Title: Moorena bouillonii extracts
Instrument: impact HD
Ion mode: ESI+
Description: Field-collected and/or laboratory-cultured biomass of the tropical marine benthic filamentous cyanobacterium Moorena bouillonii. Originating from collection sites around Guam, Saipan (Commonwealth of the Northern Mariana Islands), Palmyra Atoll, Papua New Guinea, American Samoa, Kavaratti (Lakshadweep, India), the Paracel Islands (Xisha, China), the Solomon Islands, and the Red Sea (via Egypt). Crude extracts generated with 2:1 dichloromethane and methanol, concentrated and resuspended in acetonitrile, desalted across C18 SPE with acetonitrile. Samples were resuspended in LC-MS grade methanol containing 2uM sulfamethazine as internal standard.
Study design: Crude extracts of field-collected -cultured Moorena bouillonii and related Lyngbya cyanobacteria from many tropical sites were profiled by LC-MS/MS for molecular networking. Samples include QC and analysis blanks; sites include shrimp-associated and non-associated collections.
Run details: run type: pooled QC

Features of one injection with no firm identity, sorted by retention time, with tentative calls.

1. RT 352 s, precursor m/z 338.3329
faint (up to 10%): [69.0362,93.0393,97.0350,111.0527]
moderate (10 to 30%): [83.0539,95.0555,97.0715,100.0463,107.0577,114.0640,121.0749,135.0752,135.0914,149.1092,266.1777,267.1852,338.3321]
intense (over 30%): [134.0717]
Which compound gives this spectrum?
Fragments with one fitting formula: 135.0914 C8H11N2+.

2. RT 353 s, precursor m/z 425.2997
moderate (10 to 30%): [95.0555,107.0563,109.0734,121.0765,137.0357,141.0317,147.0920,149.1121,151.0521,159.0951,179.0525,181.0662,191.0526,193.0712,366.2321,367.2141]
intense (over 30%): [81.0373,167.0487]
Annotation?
Fragments with one fitting formula: 147.0920 C9H11N2+, 121.0765 C7H9N2+.

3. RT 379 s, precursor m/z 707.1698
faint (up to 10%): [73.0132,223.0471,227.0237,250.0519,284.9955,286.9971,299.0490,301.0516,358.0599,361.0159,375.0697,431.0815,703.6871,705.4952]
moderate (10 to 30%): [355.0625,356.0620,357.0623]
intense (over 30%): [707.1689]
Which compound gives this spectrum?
Not annotated.

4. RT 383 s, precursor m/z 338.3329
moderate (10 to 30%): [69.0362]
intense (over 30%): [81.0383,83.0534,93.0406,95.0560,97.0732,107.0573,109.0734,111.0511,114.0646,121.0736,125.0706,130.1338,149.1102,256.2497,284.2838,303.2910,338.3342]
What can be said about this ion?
Fragments with one fitting formula: 130.1338 C6H16N3+, 125.0706 C6H9N2O+.

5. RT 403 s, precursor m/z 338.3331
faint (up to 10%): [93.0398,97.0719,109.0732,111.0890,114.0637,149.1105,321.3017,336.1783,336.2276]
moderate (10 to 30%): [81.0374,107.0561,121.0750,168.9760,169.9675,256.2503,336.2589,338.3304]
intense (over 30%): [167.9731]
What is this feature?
Unassigned.

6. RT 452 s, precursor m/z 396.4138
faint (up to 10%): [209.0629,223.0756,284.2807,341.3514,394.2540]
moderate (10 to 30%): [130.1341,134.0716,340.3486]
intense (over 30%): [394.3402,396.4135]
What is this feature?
Fragments with one fitting formula: 134.0716 C7H8N3+, 130.1341 C6H16N3+.

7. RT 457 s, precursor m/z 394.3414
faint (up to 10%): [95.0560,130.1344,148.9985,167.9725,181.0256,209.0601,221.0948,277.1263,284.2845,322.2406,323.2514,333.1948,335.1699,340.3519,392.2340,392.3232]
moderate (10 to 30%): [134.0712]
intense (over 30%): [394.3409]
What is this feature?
Fragments with one fitting formula: 134.0712 C7H8N3+, 130.1344 C6H16N3+.

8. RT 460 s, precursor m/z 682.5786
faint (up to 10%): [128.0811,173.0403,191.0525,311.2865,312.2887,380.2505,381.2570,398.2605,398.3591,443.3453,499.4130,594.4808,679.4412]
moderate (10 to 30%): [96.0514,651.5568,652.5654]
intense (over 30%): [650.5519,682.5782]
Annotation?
Precursor loses CH2O to 652.5654, CH4O to 650.5519.

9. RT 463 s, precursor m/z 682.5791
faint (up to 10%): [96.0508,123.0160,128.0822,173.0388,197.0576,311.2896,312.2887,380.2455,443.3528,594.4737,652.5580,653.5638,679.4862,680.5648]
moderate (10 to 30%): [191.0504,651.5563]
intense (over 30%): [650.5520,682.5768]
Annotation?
Precursor loses CH4O to 650.5520. Fragments with one fitting formula: 128.0822 C5H10N3O+.

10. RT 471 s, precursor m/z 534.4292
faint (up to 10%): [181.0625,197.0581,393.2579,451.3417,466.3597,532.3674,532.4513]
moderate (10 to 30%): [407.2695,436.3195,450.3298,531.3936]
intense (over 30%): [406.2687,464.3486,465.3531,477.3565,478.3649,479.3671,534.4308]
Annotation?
Precursor loses C4H8 to 478.3649. Tentative formulas, best first: C29H61NO5P+, score 0.14.

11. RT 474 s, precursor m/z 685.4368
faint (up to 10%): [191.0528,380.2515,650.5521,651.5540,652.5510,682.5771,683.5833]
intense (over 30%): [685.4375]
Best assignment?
Ion formula C42H63NaO4P+; adduct and structure open. Another ion of the same compound would help confirm this.

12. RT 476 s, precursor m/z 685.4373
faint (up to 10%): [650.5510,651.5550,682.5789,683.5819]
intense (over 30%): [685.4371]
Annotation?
Ion formula C42H63NaO4P+; adduct and structure open. Another ion of the same compound would help confirm this.

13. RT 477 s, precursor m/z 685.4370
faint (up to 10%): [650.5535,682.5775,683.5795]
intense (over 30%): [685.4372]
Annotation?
Ion formula C42H63NaO4P+; adduct and structure open. Another ion of the same compound would help confirm this.

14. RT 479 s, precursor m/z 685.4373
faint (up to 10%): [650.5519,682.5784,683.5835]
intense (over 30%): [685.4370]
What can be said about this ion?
Ion formula C42H63NaO4P+; adduct and structure open. Another ion of the same compound would help confirm this.

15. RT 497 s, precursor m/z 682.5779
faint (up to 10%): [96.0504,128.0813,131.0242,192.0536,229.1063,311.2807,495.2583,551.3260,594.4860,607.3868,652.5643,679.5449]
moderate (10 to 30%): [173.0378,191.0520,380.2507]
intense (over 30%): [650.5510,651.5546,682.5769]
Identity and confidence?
Precursor loses CH4O to 650.5510. Fragments with one fitting formula: 128.0813 C5H10N3O+.

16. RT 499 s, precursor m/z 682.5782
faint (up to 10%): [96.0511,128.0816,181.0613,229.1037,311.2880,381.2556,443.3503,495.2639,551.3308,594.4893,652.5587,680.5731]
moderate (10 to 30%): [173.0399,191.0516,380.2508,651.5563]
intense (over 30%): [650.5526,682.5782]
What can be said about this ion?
Precursor loses CH4O to 650.5526. Fragments with one fitting formula: 128.0816 C5H10N3O+.

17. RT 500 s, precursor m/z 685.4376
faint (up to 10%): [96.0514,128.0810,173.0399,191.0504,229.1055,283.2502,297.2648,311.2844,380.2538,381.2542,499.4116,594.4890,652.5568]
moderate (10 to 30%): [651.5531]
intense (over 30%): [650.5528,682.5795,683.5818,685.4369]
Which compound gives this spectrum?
Ion formula probably C42H63NaO4P+. Another ion of the same compound would help confirm this. Much of the strong signal is not assigned to this ion.

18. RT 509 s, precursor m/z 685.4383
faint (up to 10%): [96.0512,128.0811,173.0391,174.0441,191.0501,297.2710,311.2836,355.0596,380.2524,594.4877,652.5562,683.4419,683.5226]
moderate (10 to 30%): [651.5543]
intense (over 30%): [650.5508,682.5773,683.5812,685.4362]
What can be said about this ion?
Ion formula C42H63NaO4P+; adduct and structure open. Another ion of the same compound would help confirm this. Much of the strong signal is not assigned to this ion.

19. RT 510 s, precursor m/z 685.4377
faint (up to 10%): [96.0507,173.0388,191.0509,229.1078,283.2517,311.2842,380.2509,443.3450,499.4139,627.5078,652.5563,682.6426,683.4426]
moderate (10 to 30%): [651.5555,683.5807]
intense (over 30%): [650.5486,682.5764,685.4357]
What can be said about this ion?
Ion formula C42H63NaO4P+; adduct and structure open. Another ion of the same compound would help confirm this. Much of the strong signal is not assigned to this ion.

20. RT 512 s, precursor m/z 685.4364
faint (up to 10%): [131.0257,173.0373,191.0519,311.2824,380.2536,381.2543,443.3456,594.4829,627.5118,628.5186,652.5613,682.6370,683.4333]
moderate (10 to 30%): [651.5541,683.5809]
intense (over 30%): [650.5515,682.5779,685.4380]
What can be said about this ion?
Ion formula C42H63NaO4P+; adduct and structure open. Another ion of the same compound would help confirm this. Much of the strong signal is not assigned to this ion.

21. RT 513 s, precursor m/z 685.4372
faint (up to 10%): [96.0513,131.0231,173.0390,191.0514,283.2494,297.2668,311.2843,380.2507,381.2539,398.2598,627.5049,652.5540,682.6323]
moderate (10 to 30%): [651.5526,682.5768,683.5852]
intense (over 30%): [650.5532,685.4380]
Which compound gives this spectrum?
Ion formula C42H63NaO4P+; adduct and structure open. Another ion of the same compound would help confirm this.

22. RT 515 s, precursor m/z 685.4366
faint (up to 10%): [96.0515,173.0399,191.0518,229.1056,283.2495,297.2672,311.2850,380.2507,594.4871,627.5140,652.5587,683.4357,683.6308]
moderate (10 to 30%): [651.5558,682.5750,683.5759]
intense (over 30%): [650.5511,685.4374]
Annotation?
Ion formula C42H63NaO4P+; adduct and structure open. Another ion of the same compound would help confirm this. Much of the strong signal is not assigned to this ion.

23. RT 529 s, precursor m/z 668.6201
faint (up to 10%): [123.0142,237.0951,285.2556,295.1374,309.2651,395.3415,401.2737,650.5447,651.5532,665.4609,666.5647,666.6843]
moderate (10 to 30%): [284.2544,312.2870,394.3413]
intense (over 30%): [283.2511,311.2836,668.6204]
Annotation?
Ion formula probably C41H82NO5+. This spectrum alone may not be enough to confirm it.

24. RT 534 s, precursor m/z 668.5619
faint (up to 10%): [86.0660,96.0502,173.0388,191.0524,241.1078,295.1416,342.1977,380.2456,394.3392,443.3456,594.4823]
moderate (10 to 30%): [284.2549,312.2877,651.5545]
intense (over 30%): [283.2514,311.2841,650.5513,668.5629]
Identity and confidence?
Precursor loses H2O to 650.5513. Ion formula probably C43H74NO4+. A better scan would help confirm this.

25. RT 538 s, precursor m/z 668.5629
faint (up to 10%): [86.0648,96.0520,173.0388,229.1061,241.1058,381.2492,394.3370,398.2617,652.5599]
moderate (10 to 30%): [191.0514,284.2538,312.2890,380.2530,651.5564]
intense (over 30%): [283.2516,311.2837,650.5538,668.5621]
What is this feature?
Ion formula probably C43H74NO4+. A better scan would help confirm this.
